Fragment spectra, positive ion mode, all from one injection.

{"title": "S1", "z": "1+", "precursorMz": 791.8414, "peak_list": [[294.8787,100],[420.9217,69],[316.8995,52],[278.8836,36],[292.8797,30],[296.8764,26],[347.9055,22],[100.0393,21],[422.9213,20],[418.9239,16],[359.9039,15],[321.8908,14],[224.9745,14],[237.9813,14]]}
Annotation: Low-mass fragments fit 100.0393 C4H6NO2+.

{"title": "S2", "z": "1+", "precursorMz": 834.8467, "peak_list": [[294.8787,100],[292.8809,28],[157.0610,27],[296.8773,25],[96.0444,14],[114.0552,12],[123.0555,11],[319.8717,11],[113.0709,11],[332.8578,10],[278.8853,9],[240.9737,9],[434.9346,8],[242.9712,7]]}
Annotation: Low-mass fragments fit 157.0610 C6H9N2O3+, 123.0555 C6H7N2O+, 114.0552 C5H8NO2+, 113.0709 C5H9N2O+, 96.0444 C5H6NO+.

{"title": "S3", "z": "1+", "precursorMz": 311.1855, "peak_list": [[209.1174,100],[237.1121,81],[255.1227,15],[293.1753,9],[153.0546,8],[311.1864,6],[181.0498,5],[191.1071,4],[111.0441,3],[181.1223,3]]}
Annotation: C17H27O5+; most likely C17H26O5 as [M+H]+. No structure assigned. (p = 0.83).
Peaks: 153.0546: C8H9O3+; 181.0498: C9H9O4+; 191.1071: C12H15O2+; 209.1174: C12H17O3+; 237.1121: C13H17O4+; 255.1227: C13H19O5+; 293.1753: C17H25O4+; 311.1864: C17H27O5+ precursor

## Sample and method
Mass spectrometer: Q Exactive
Preparation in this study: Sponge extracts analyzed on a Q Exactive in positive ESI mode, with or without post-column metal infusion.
Method: positive mode, V/Ca/Mg infusion
Material: sponge extract
Title: 06102022 QE pos-mode
